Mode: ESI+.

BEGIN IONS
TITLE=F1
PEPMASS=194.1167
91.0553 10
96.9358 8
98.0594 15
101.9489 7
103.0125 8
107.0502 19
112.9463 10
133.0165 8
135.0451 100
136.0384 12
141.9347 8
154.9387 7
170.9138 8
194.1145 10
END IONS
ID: Ion formula C11H16NO2+; adduct and structure open. This scan alone may not settle the call. tR 1.0 min.

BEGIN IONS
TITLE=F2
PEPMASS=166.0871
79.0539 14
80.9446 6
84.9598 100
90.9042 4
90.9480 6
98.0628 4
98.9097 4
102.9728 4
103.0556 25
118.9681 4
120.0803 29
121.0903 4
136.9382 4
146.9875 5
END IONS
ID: Tentative composition C9H12NO2+. This scan alone may not settle the call. Some main peaks are unassigned, so the spectrum may be mixed. tR 1.0 min.

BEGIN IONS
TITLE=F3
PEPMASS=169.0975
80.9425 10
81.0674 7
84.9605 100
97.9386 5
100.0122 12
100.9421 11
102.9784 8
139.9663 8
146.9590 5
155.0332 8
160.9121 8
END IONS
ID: Likely formula C8H12N2O2 ([M+H]+, ion C8H13N2O2+). Some main peaks are unassigned, so the spectrum may be mixed. tR 1.1 min.

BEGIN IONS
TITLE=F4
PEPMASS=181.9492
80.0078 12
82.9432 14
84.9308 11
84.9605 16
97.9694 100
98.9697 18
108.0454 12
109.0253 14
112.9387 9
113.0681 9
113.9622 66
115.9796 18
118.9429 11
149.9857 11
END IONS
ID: Reads as inorganic or metal-containing ion. tR 1.1 min.

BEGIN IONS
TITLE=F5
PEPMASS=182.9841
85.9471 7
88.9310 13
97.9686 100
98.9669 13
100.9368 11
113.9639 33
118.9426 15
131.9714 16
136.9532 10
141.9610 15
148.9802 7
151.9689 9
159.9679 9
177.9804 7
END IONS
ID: Reads as inorganic or metal-containing ion. tR 1.2 min.

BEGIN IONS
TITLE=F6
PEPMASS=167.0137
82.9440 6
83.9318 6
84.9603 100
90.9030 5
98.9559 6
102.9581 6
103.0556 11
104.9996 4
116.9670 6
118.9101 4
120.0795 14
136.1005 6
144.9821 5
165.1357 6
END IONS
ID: Reads as inorganic or metal-containing ion. tR 1.3 min.

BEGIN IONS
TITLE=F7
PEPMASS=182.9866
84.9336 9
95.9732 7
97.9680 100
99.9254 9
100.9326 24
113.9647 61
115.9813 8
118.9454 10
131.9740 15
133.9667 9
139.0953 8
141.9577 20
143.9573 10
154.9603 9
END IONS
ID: Reads as inorganic or metal-containing ion. tR 1.5 min.

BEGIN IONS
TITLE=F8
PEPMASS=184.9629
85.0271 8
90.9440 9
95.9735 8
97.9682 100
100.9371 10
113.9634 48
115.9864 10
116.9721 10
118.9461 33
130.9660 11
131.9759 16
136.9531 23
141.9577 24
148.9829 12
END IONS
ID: Reads as inorganic or metal-containing ion. tR 1.7 min.

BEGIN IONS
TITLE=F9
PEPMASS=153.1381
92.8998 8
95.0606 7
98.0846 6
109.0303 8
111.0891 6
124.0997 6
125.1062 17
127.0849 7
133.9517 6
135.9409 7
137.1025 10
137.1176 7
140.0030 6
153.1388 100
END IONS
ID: Ion formula C9H17N2+; adduct and structure open. This scan alone may not settle the call. tR 2.3 min.

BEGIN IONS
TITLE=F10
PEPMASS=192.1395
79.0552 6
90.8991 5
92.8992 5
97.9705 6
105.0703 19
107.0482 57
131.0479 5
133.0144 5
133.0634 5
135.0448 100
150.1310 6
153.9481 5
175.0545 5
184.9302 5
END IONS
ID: Ion formula C12H18NO+; adduct and structure open. This scan alone may not settle the call. Some main peaks are unassigned, so the spectrum may be mixed. tR 2.3 min.

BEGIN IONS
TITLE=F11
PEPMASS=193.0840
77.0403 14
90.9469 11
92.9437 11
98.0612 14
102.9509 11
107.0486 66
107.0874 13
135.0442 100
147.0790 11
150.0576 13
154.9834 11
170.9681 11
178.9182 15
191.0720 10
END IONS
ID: Tentative composition C9H14NaO3+. This scan alone may not settle the call. tR 2.5 min.

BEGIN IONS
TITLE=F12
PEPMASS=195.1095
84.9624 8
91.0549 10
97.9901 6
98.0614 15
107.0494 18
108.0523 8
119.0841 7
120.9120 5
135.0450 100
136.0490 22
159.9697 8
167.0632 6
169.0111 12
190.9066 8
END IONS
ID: Unassigned. tR 2.8 min.

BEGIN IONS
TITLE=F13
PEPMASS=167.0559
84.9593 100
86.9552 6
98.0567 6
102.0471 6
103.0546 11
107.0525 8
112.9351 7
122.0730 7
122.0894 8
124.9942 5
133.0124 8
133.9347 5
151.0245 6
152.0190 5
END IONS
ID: Tentative composition C5H11O6+. This scan alone may not settle the call. Some main peaks are unassigned, so the spectrum may be mixed. tR 2.9 min.

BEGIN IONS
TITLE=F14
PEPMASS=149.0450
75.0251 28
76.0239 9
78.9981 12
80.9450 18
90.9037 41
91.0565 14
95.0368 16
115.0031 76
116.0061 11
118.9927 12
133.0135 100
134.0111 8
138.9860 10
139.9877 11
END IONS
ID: Reads as aluminium adduct ion (AlC4H12NOS+). tR 2.9 min.

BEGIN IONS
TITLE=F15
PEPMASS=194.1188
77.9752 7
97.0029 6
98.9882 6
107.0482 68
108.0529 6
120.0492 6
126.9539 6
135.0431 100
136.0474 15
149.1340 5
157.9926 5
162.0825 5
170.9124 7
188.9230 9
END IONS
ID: Tentative composition C11H16NO2+. This scan alone may not settle the call. tR 3.1 min.
Assigned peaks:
m/z 135.0431 C8H7O2+ (C3H9N lost)
m/z 107.0482 C7H7O+ (C4H9NO lost)

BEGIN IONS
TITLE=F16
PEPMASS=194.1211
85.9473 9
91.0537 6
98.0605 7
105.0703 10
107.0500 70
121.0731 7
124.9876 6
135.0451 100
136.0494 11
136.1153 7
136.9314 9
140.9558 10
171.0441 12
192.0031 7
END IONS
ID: Unknown. tR 3.6 min.

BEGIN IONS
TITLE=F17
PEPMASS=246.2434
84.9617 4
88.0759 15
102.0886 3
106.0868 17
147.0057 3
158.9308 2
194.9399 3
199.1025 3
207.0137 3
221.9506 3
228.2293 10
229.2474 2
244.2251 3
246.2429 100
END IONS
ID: Likely formula C14H31NO2 ([M+H]+, ion C14H32NO2+). tR 3.6 min.

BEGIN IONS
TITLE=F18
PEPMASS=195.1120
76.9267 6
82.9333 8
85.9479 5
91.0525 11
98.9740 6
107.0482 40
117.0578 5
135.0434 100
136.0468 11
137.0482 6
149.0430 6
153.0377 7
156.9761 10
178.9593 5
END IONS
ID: Ion formula C10H15N2O2+; adduct and structure open. This scan alone may not settle the call. tR 3.7 min.
Assigned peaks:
m/z 135.0434 C8H7O2+ (C2H8N2 lost)
m/z 107.0482 C7H7O+ (C3H8N2O lost)
Candidates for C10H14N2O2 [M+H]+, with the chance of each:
9% 4-[(2-aminoethylamino)methyl]benzoic acid, NCCNCc1ccc(C(=O)O)cc1
4% 2-aminoethyl 4-(aminomethyl)benzoate, NCCOC(=O)c1ccc(CN)cc1
87% none of these

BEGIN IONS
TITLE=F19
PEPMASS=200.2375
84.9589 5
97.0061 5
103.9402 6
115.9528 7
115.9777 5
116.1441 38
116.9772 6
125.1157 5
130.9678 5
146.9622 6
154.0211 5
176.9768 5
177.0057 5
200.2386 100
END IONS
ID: Tentative composition C13H30N+. tR 3.8 min.

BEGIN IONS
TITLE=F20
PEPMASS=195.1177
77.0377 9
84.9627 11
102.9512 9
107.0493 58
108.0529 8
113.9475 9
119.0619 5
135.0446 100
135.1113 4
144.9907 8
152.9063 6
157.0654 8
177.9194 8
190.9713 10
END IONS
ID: Low-mass fragments fit 77.0377 C6H5+. tR 4.3 min.

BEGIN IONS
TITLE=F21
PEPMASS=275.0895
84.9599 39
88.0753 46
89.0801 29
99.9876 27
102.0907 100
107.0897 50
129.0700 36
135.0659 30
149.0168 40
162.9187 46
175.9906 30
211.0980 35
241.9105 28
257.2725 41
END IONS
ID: Low-mass fragments fit 129.0700 C10H9+, 88.0753 C4H10NO+. tR 4.4 min.

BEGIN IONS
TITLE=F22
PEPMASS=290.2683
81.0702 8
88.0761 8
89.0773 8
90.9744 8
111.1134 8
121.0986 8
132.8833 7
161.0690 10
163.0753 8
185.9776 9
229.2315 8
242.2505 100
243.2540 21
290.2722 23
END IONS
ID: Ion formula C16H36NO3+; adduct and structure open. This scan alone may not settle the call. Some main peaks are unassigned, so the spectrum may be mixed. tR 4.5 min.

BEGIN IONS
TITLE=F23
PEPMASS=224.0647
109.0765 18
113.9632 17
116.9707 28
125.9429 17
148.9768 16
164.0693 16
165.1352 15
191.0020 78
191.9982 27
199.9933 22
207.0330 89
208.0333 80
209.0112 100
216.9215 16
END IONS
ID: Unknown. tR 4.6 min.

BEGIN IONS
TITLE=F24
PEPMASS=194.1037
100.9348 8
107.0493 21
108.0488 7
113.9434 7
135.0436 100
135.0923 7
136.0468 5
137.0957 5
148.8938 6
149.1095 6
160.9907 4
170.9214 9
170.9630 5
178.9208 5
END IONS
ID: Unknown. tR 4.8 min.

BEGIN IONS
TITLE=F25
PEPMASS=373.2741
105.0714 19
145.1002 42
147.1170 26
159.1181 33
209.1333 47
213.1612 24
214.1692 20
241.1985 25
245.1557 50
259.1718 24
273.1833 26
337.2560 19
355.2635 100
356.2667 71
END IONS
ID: Ion formula C24H37O3+; adduct and structure open. Some main peaks are unassigned, so the spectrum may be mixed. tR 4.9 min.

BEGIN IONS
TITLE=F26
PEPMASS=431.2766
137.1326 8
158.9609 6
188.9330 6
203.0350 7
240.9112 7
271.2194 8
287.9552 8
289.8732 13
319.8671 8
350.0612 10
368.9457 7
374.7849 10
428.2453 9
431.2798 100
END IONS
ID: Ion formula C24H40NaO5+; adduct and structure open. This scan alone may not settle the call. tR 4.9 min.

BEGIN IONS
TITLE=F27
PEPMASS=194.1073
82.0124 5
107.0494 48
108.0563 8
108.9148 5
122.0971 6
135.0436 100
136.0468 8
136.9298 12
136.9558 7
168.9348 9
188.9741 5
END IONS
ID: Low-mass fragments fit 122.0971 C8H12N+. tR 4.9 min.

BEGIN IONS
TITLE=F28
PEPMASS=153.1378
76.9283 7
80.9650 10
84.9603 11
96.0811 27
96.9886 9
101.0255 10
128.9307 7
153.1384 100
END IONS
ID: Tentative composition C9H17N2+. This scan alone may not settle the call. tR 5.0 min.

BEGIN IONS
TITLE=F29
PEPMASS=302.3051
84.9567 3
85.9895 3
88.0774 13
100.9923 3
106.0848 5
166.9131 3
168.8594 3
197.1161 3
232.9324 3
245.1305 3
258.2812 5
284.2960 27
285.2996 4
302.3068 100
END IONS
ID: Likely formula C18H39NO2 ([M+H]+, ion C18H40NO2+). tR 5.1 min.

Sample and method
MS platform: maXis
Sample: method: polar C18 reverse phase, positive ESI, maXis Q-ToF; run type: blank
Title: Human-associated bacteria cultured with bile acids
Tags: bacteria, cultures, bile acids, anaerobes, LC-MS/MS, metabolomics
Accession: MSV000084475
